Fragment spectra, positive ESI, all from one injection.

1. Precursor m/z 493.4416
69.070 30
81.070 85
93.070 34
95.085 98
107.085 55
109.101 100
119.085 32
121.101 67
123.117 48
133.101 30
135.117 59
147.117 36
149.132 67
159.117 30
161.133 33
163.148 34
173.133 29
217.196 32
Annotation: Likely formula C35H56O ([M+H]+, ion C35H57O+). Confidence 0.71. RT = 767 s.
Assigned peaks: 69.070 = C5H9+ | 81.070 = C6H9+ | 93.070 = C7H9+ | 95.085 = C7H11+ | 107.085 = C8H11+ | 109.101 = C8H13+ | 119.085 = C9H11+ | 121.101 = C9H13+ | 123.117 = C9H15+ | 133.101 = C10H13+ | 135.117 = C10H15+ | 147.117 = C11H15+ | 149.132 = C11H17+ | 159.117 = C12H15+ | 161.133 = C12H17+ | 163.148 = C12H19+ | 173.133 = C13H17+ | 217.196 = C16H25+

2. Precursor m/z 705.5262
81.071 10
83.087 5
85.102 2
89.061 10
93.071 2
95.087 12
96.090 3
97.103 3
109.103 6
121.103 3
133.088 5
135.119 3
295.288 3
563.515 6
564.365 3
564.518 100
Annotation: Ion formula probably C38H75NO8P+. What was isolated is the M+1 isotope of that ion. RT = 753 s

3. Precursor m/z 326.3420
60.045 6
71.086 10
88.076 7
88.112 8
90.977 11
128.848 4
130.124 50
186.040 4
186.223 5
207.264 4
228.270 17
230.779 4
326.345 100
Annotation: Small ions: 88.112 C5H14N+, 88.076 C4H10NO+, 71.086 C5H11+, 60.045 C2H6NO+. RT = 760 s

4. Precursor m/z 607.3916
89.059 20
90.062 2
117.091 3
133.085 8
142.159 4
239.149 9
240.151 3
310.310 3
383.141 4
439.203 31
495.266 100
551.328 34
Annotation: Ion formula probably C38H56O4P+. Confidence 0.72. RT = 751 s.
Structure candidates for C38H55O4P [M+H]+, most likely first: CC(C)(C)c1ccc(OP(=O)(Oc2ccc(C(C)(C)C)cc2C(C)(C)C)Oc2ccc(C(C)(C)C)cc2C(C)(C)C)cc1 (in silico): 0.12 | (2-tert-butylphenyl) bis(2,4-ditert-butylphenyl) phosphate, CC(C)(C)c1ccc(OP(=O)(Oc2ccccc2C(C)(C)C)Oc2ccc(C(C)(C)C)cc2C(C)(C)C)c(C(C)(C)C)c1: 0.04 | CC(C)(C)CC(C)(C)c1ccc(OP(=O)(Oc2ccc(C(C)(C)C)cc2)Oc2ccc(C(C)(C)CC(C)(C)C)cc2)cc1 (in silico): 0.03 | something else: 0.81
Assigned peaks: 439.203 = C26H32O4P+ | 495.266 = C30H40O4P+ | 551.328 = C34H48O4P+ (C4H8 lost)

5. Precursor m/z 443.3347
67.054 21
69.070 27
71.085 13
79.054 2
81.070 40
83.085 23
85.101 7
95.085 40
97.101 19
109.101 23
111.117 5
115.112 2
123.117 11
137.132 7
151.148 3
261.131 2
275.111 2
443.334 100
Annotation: Ion formula probably C23H48NaO6+. This ion alone may not settle the call. Confidence 0.73. RT = 764 s.
Assigned peaks: 67.054 = C5H7+ | 69.070 = C5H9+ | 71.085 = C5H11+ | 79.054 = C6H7+ | 81.070 = C6H9+ | 83.085 = C6H11+ | 85.101 = C6H13+ | 95.085 = C7H11+ | 97.101 = C7H13+ | 109.101 = C8H13+ | 111.117 = C8H15+ | 115.112 = C7H15O+ | 123.117 = C9H15+ | 137.132 = C10H17+ | 151.148 = C11H19+ | 261.131 = C10H22NaO6+ | 443.334 = precursor

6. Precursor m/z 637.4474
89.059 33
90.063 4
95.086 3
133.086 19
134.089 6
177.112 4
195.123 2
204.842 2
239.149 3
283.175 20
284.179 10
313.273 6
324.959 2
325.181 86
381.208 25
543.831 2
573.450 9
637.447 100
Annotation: Ion formula probably C40H61O6+. Confidence 0.81. RT = 752 s.
Assigned peaks: 313.273 = C19H37O3+ | 325.181 = C21H25O3+ | 637.447 = precursor

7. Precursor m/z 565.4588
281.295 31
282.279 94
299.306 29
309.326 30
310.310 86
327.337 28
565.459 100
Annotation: Candidate ion formulas, none certain: C33H61N2O5+ (score 0.89, explains 96%). If C33H61N2O5+: main product ions: 327.337 C20H43N2O+, 310.310 C20H40NO+, 309.326 C20H41N2+, 299.306 C18H39N2O+, 282.279 C18H36NO+, 281.295 C18H37N2+. RT = 766 s

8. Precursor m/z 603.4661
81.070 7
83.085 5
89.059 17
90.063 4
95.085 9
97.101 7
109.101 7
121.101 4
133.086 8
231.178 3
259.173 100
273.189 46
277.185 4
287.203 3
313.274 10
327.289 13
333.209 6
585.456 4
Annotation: Small ions: 109.101 C8H13+, 97.101 C7H13+, 95.085 C7H11+, 89.059 C4H9O2+, 83.085 C6H11+, 81.070 C6H9+. Often a marker: 89.059 (polyethylene glycol unit); isomers are possible. Candidate ion formulas, none certain: C34H67O6S+ (score 0.29, explains 91%). RT = 759 s

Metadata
Species: Streptomyces coelicolor
Mass spectrometer: Orbitrap ID-X
Method: Orbitrap ID-X LC-MS/MS
Extract: butanol
Title: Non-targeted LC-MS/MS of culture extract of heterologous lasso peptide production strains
